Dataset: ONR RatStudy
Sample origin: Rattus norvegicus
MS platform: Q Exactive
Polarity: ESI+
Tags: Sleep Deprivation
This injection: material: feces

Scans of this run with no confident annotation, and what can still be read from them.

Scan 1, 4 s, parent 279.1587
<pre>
57.0704  0.27 C4H9+
71.0858  0.03
84.9600  0.14
149.0235  1.00 C8H5O3+
150.0271  0.09
167.0338  0.08 C8H7O4+
210.8977  0.03
213.9228  0.27
228.9106  0.07
231.9332  0.04
236.9389  0.04
237.9084  0.04
</pre>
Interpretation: C16H23O4+; most likely C16H22O4 as [M+H]+. No structure assigned. This scan alone may not settle the call. (p = 0.71)

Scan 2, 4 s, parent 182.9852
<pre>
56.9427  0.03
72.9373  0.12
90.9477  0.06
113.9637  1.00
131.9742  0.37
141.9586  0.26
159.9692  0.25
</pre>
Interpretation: Reads as inorganic or metal-containing ion. (p = 0.80)

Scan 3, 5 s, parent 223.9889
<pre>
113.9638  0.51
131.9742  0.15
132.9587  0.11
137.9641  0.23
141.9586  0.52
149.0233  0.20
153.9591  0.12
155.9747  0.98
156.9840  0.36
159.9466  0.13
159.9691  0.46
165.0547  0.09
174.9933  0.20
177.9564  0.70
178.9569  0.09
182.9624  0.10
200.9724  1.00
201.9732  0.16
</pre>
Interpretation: Reads as inorganic or metal-containing ion. (p = 0.80)

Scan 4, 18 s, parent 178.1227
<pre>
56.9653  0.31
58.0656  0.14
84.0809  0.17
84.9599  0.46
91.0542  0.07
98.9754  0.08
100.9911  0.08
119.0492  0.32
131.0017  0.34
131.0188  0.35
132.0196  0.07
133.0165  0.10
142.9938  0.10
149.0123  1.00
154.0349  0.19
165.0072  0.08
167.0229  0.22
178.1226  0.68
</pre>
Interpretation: C11H16NO+; most likely C11H15NO as [M+H]+. No structure assigned. Some main peaks are unassigned, so the spectrum may be mixed.

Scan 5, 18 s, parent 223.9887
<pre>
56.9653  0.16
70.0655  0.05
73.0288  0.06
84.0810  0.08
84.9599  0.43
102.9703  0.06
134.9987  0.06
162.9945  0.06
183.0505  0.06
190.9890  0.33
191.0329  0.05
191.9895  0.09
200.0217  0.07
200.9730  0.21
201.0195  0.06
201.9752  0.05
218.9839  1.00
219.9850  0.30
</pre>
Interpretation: Reads as inorganic or metal-containing ion. This scan alone may not settle the call. (p = 0.78)

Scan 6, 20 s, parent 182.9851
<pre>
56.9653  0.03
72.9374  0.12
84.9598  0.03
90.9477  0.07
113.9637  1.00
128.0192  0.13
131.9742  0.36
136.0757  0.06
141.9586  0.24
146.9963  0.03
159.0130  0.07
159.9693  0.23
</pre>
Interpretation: Reads as inorganic or metal-containing ion. (p = 0.80)

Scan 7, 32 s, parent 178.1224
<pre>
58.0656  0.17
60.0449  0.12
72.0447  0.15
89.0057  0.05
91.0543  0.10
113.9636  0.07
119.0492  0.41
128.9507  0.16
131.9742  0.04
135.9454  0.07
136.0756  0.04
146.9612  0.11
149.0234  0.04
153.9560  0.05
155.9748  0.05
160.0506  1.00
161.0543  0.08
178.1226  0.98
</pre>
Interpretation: C11H16NO+; most likely C11H15NO as [M+H]+. No structure assigned.

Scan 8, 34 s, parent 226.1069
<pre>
55.0548  0.13 C4H7+
70.0655  0.09 C4H8N+
83.0493  0.07 C5H7O+
84.0446  0.09 C4H6NO+
101.0598  0.17 C5H9O2+
113.9639  0.05
116.0706  0.20 C5H10NO2+
121.0650  0.06 C8H9O+
123.0441  0.12 C7H7O2+
126.0550  0.46 C6H8NO2+
141.0547  0.06 C7H9O3+
153.0549  0.05 C8H9O3+
155.0703  0.14 C8H11O3+
167.0703  0.12 C9H11O3+
181.0985  0.05
195.0655  0.05 C10H11O4+
209.0920  0.06
226.1075  1.00 C11H16NO4+ (precursor)
</pre>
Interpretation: C11H16NO4+; most likely C11H15NO4 as [M+H]+. No structure assigned. (p = 0.75)

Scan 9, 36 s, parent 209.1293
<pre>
55.0548  0.07 C4H7+
72.0811  0.07 C4H10N+
83.0492  0.05 C5H7O+
84.9599  0.08
101.0598  0.15 C5H9O2+
108.0808  0.16 C7H10N+
110.0601  0.18 C6H8NO+
123.0916  0.08 C7H11N2+
137.1074  0.19 C8H13N2+
146.0600  0.10 C9H8NO+
149.0598  0.10 C9H9O2+
149.1072  0.07 C9H13N2+
165.1384  0.06 C10H17N2+
184.9693  0.10
186.9199  0.05
192.0650  0.07
192.1017  0.05 C11H14NO2+
209.1285  1.00 C11H17N2O2+ (precursor)
</pre>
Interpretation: Ion formula probably C11H17N2O2+. (p = 0.78)

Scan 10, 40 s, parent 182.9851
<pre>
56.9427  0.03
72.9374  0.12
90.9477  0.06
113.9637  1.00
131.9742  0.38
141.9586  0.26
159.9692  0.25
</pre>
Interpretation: Reads as inorganic or metal-containing ion. (p = 0.80)

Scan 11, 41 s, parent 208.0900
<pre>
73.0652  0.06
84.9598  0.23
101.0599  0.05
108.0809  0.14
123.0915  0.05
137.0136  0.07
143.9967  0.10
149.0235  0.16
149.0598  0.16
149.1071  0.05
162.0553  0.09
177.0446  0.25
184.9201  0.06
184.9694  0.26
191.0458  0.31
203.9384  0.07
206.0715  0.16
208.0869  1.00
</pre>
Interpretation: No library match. Formula: undetermined. Fragments with one fitting formula: 149.1071 C9H13N2+, 123.0915 C7H11N2+, 108.0809 C7H10N+.

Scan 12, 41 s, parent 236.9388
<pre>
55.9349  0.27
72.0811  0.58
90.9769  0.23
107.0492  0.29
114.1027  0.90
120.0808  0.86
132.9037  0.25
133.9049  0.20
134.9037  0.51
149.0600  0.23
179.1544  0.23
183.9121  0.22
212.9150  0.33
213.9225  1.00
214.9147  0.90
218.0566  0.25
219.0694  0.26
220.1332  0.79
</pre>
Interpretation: Likely iron adduct ion: FeC4H7NO5S+. (p = 0.80)

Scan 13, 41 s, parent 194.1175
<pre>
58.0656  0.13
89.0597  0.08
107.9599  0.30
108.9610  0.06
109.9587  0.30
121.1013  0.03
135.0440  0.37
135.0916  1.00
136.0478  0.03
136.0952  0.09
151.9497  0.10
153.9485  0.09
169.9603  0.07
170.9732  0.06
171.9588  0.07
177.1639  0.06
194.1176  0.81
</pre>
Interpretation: C11H16NO2+; most likely C11H15NO2 as [M+H]+. No structure assigned. Some main peaks are unassigned, so the spectrum may be mixed.

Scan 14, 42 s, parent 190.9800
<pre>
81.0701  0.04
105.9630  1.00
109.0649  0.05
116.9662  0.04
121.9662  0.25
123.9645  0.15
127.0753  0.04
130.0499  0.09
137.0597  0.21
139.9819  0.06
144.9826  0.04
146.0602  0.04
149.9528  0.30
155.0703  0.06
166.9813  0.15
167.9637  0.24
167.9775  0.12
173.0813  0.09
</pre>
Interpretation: Reads as inorganic or metal-containing ion. (p = 0.80)

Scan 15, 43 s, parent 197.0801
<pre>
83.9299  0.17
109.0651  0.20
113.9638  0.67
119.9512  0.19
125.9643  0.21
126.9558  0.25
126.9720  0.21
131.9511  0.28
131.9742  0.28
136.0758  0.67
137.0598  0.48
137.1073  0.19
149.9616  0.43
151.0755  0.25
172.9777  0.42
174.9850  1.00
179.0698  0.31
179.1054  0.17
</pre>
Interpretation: Ion formula probably C10H13O4+. Some main peaks are unassigned, so the spectrum may be mixed.

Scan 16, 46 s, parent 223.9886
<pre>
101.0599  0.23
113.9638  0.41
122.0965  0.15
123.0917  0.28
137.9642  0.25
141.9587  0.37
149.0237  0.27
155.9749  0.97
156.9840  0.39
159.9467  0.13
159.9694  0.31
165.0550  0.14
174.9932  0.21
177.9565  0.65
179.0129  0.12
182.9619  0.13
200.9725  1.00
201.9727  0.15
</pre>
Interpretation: Reads as inorganic or metal-containing ion. (p = 0.80)

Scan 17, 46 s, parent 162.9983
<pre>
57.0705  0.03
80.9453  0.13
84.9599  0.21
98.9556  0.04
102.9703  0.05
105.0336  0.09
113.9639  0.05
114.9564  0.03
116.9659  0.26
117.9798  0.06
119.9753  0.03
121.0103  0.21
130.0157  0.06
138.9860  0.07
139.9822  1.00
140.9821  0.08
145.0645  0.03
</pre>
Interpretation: Reads as inorganic or metal-containing ion. (p = 0.80)

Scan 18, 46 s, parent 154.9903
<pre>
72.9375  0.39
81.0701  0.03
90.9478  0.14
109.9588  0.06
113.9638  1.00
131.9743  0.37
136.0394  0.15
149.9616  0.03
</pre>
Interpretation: Reads as inorganic or metal-containing ion. (p = 0.80)

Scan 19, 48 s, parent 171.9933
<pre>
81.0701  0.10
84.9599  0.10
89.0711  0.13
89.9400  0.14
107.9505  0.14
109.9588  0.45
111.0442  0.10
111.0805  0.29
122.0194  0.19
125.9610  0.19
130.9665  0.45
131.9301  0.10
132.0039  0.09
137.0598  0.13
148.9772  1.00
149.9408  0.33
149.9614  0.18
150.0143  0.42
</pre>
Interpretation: Reads as inorganic or metal-containing ion. This scan alone may not settle the call. (p = 0.78)

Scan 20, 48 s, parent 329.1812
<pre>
70.0655  0.09 C4H8N+
72.0812  0.31 C4H10N+
84.0809  0.08 C5H10N+
87.0557  0.03
98.9843  0.23
116.0708  0.44 C5H10NO2+
127.0865  0.14 C6H11N2O+
130.0864  0.09 C6H12NO2+
141.1021  0.16 C7H13N2O+
151.0501  0.04
169.0967  0.18 C8H13N2O2+
186.1238  1.00 C8H16N3O2+
187.1270  0.08
214.1186  0.29 C9H16N3O3+
226.0686  0.08
226.8930  0.03
264.8732  0.17
282.8835  0.07
</pre>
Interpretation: [M+H]+ of C14H24N4O5; a weak lead is Asn-Val-Pro, CC(C)C(NC(=O)C(N)CC(N)=O)C(=O)N1CCCC1C(=O)O or something close to it. Class: Carboxylic acids and derivatives. (p = 0.59).
Structure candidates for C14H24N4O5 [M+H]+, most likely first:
  Asn-Val-Pro, CC(C)C(NC(=O)C(N)CC(N)=O)C(=O)N1CCCC1C(=O)O, p=0.59
  something else, p=0.41

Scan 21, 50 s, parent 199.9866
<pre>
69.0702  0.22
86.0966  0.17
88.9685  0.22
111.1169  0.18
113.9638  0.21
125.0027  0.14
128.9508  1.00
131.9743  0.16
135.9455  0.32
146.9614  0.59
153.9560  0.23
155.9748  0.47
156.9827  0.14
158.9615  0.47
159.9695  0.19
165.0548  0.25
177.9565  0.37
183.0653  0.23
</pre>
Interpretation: Reads as inorganic or metal-containing ion. (p = 0.80)

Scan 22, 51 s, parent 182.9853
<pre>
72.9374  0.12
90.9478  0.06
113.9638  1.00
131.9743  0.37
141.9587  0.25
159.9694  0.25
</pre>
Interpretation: Reads as inorganic or metal-containing ion. (p = 0.80)

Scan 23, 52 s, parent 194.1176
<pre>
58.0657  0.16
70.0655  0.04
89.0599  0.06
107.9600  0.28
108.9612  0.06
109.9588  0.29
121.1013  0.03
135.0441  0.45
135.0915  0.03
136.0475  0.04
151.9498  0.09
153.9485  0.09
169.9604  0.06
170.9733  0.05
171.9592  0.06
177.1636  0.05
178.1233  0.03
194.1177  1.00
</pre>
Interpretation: C11H16NO2+; most likely C11H15NO2 as [M+H]+. No structure assigned.

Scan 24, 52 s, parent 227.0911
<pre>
69.0703  0.22 C5H9+
93.0700  0.23 C7H9+
113.9639  0.42
121.0650  0.38 C8H9O+
123.0442  0.27 C7H7O2+
149.0600  0.37 C9H9O2+
153.0549  0.33 C8H9O3+
155.0706  0.27 C8H11O3+
163.9404  0.35
167.0704  0.66 C9H11O3+
177.0546  0.31 C10H9O3+
181.9513  0.20
184.9697  0.22
187.0054  1.00
195.0649  0.21 C10H11O4+
205.0164  0.50
209.0815  0.27 C11H13O4+
227.0912  0.18 C11H15O5+ (precursor)
</pre>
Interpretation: Composition C11H15O5+; not identified further. (p = 0.94)

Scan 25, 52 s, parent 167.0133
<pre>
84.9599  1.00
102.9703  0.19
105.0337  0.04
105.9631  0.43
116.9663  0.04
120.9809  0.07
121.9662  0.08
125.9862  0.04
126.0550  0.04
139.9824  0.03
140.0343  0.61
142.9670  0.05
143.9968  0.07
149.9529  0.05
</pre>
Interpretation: Likely calcium adduct ion: CaC5H7N2O2+. This scan alone may not settle the call. (p = 0.79)
